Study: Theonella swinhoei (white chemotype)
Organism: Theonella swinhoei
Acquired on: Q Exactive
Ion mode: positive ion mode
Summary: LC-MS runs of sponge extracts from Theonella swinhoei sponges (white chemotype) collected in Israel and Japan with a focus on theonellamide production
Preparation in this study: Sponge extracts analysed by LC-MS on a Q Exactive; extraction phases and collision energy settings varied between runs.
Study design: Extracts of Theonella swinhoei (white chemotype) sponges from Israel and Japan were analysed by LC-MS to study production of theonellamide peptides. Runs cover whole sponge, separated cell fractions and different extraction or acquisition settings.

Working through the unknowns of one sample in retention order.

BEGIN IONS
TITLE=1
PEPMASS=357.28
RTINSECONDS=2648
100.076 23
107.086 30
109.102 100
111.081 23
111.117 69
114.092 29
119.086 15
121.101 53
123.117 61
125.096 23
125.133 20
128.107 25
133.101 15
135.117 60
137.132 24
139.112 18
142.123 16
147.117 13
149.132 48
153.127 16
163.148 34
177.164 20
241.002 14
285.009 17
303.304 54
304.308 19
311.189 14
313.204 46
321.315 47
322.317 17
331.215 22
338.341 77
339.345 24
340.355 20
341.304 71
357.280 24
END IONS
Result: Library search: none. No confident formula. Small ions: 137.132 C10H17+, 135.117 C10H15+, 133.101 C10H13+, 125.133 C9H17+, 123.117 C9H15+, 121.101 C9H13+, 119.086 C9H11+, 114.092 C6H12NO+, 111.117 C8H15+, 111.081 C7H11O+, 109.102 C8H13+, 107.086 C8H11+, 100.076 C5H10NO+.

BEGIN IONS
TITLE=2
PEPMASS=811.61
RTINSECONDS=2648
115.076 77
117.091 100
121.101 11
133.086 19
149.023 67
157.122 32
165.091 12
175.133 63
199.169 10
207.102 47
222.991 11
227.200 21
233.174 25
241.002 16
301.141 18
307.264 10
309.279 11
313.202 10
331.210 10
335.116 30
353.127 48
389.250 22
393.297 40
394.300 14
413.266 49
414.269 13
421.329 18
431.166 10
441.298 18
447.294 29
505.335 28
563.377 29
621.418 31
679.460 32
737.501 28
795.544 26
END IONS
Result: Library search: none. No confident formula. Small ions: 133.086 C6H13O3+, 121.101 C9H13+, 117.091 C6H13O2+, 115.076 C6H11O2+. Commonly read as 133.086 (polyethylene glycol unit), though other structures fit.

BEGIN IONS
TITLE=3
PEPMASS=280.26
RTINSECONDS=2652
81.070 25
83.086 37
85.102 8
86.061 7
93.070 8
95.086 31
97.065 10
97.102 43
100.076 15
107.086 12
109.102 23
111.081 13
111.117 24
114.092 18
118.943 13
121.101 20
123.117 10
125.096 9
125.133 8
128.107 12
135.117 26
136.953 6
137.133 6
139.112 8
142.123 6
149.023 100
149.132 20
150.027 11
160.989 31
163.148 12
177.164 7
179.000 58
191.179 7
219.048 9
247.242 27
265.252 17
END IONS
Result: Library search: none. No confident formula. Small ions: 85.102 C6H13+.

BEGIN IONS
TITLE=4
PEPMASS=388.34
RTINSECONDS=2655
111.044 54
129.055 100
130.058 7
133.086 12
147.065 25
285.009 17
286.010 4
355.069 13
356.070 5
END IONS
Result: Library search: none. No confident formula. Small ions: 129.055 C6H9O3+, 111.044 C6H7O2+.

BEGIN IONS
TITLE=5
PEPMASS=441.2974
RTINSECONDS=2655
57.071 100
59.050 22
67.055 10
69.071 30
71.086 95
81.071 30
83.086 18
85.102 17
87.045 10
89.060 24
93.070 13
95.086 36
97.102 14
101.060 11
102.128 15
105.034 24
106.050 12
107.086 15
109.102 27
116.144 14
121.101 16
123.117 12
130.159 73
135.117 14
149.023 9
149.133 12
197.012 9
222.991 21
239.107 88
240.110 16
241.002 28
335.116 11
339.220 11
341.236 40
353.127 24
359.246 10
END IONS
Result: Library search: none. No confident formula. Small ions: 149.133 C11H17+, 135.117 C10H15+, 130.159 C8H20N+, 123.117 C9H15+, 121.101 C9H13+, 116.144 C7H18N+, 109.102 C8H13+, 107.086 C8H11+, 106.050 C3H8NO3+, 102.128 C6H16N+, 101.060 C5H9O2+, 97.102 C7H13+, 95.086 C7H11+, 93.070 C7H9+, 89.060 C4H9O2+, 87.045 C4H7O2+, 85.102 C6H13+, 83.086 C6H11+, 81.071 C6H9+, 71.086 C5H11+, 69.071 C5H9+, 67.055 C5H7+, 59.050 C3H7O+, 57.071 C4H9+. Commonly read as 89.060 (polyethylene glycol unit), though other structures fit.

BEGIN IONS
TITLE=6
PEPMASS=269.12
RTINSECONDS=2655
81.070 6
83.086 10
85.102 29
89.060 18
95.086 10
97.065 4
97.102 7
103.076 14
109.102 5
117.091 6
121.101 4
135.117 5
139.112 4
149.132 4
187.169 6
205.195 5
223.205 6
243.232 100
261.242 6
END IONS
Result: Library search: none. No confident formula. Small ions: 117.091 C6H13O2+, 109.102 C8H13+, 103.076 C5H11O2+, 97.102 C7H13+, 95.086 C7H11+, 89.060 C4H9O2+, 85.102 C6H13+, 83.086 C6H11+, 81.070 C6H9+. Commonly read as 89.060 (polyethylene glycol unit), though other structures fit.

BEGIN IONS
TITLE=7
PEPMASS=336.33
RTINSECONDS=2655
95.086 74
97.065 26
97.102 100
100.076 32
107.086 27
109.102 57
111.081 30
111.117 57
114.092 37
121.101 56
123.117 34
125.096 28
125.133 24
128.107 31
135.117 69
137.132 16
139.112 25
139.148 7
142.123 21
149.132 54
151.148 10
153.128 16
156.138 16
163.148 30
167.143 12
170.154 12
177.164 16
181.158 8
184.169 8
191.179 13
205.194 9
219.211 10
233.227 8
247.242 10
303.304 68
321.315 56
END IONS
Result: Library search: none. No confident formula. Small ions: 135.117 C10H15+, 128.107 C7H14NO+, 125.133 C9H17+, 125.096 C8H13O+, 123.117 C9H15+, 121.101 C9H13+, 114.092 C6H12NO+, 111.117 C8H15+, 111.081 C7H11O+, 109.102 C8H13+, 107.086 C8H11+, 100.076 C5H10NO+, 97.102 C7H13+, 97.065 C6H9O+, 95.086 C7H11+.

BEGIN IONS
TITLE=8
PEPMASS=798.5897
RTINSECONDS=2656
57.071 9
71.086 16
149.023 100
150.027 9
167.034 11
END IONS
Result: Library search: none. No confident formula. Small ions: 71.086 C5H11+, 57.071 C4H9+.

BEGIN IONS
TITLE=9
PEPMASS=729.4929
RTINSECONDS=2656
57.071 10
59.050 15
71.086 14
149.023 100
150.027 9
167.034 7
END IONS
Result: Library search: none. No confident formula. Small ions: 71.086 C5H11+, 59.050 C3H7O+, 57.071 C4H9+.

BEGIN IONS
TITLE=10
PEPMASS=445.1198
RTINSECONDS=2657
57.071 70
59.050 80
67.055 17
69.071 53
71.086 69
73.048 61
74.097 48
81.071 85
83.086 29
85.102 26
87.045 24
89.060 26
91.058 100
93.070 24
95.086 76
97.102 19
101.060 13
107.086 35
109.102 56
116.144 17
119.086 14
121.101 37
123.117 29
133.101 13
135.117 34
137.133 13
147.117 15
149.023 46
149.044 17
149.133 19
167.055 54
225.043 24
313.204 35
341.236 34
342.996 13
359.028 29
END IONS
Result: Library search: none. No confident formula. Small ions: 149.133 C11H17+, 147.117 C11H15+, 137.133 C10H17+, 135.117 C10H15+, 133.101 C10H13+, 123.117 C9H15+, 121.101 C9H13+, 119.086 C9H11+, 116.144 C7H18N+, 109.102 C8H13+, 107.086 C8H11+, 101.060 C5H9O2+, 97.102 C7H13+, 95.086 C7H11+, 93.070 C7H9+, 89.060 C4H9O2+, 87.045 C4H7O2+, 85.102 C6H13+, 83.086 C6H11+, 81.071 C6H9+, 74.097 C4H12N+, 71.086 C5H11+, 69.071 C5H9+, 67.055 C5H7+, 59.050 C3H7O+. Commonly read as 89.060 (polyethylene glycol unit), though other structures fit.

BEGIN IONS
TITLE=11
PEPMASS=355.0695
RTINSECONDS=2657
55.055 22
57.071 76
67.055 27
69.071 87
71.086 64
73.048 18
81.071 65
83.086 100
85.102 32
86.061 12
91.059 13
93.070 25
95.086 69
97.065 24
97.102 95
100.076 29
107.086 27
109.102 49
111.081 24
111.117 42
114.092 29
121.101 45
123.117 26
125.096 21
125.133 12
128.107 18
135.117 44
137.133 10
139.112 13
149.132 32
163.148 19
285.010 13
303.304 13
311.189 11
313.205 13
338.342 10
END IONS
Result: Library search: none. No confident formula. Small ions: 149.132 C11H17+, 137.133 C10H17+, 135.117 C10H15+, 128.107 C7H14NO+, 125.133 C9H17+, 125.096 C8H13O+, 123.117 C9H15+, 121.101 C9H13+, 114.092 C6H12NO+, 111.117 C8H15+, 111.081 C7H11O+, 109.102 C8H13+, 107.086 C8H11+, 100.076 C5H10NO+, 97.102 C7H13+, 97.065 C6H9O+, 95.086 C7H11+, 93.070 C7H9+, 86.061 C4H8NO+, 85.102 C6H13+, 83.086 C6H11+, 81.071 C6H9+, 71.086 C5H11+, 69.071 C5H9+, 67.055 C5H7+, 57.071 C4H9+.

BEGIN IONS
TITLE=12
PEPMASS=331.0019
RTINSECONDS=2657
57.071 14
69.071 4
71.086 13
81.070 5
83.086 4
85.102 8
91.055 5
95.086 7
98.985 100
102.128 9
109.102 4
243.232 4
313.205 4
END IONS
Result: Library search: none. No confident formula. Small ions: 102.128 C6H16N+, 95.086 C7H11+, 91.055 C7H7+, 85.102 C6H13+, 81.070 C6H9+, 71.086 C5H11+, 57.071 C4H9+.

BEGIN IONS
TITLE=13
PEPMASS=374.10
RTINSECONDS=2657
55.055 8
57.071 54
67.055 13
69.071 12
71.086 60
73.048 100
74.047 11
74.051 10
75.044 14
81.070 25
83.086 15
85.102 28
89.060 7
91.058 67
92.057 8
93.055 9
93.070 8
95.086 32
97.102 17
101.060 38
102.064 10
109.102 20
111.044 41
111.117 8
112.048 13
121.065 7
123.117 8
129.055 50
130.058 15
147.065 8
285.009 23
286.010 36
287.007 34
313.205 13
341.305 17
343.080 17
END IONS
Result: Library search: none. No confident formula. Small ions: 129.055 C6H9O3+, 123.117 C9H15+, 121.065 C8H9O+, 111.117 C8H15+, 111.044 C6H7O2+, 109.102 C8H13+, 101.060 C5H9O2+, 97.102 C7H13+, 95.086 C7H11+, 93.070 C7H9+, 93.055 C3H9O3+, 89.060 C4H9O2+, 85.102 C6H13+, 83.086 C6H11+, 81.070 C6H9+, 75.044 C3H7O2+, 71.086 C5H11+, 69.071 C5H9+, 67.055 C5H7+, 57.071 C4H9+, 55.055 C4H7+.

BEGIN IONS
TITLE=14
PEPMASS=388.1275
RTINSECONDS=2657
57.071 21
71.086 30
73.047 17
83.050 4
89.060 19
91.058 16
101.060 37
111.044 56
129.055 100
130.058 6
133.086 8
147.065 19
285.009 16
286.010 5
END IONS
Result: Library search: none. No confident formula. Small ions: 129.055 C6H9O3+, 111.044 C6H7O2+, 101.060 C5H9O2+, 89.060 C4H9O2+, 71.086 C5H11+, 57.071 C4H9+. Commonly read as 89.060 (polyethylene glycol unit), though other structures fit.

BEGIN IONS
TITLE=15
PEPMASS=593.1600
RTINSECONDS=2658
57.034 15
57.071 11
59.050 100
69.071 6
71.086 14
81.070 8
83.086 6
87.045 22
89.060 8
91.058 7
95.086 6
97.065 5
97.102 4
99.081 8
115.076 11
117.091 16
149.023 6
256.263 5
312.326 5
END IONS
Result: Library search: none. No confident formula. Small ions: 117.091 C6H13O2+, 115.076 C6H11O2+, 99.081 C6H11O+, 95.086 C7H11+, 89.060 C4H9O2+, 87.045 C4H7O2+, 83.086 C6H11+, 81.070 C6H9+, 71.086 C5H11+, 69.071 C5H9+, 59.050 C3H7O+, 57.071 C4H9+.

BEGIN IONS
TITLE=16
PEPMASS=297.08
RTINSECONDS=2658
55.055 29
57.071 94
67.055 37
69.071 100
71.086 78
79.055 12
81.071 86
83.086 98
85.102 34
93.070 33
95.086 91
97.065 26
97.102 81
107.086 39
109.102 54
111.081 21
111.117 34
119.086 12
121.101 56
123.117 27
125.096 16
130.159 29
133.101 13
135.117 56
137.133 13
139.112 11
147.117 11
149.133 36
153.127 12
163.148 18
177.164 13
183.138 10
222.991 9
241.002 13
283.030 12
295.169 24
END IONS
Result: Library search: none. No confident formula. Small ions: 147.117 C11H15+, 135.117 C10H15+, 133.101 C10H13+, 125.096 C8H13O+, 123.117 C9H15+, 121.101 C9H13+, 119.086 C9H11+, 111.117 C8H15+, 111.081 C7H11O+, 109.102 C8H13+, 107.086 C8H11+, 97.102 C7H13+, 97.065 C6H9O+, 95.086 C7H11+, 93.070 C7H9+, 85.102 C6H13+, 83.086 C6H11+, 81.071 C6H9+, 79.055 C6H7+, 71.086 C5H11+, 69.071 C5H9+, 67.055 C5H7+.
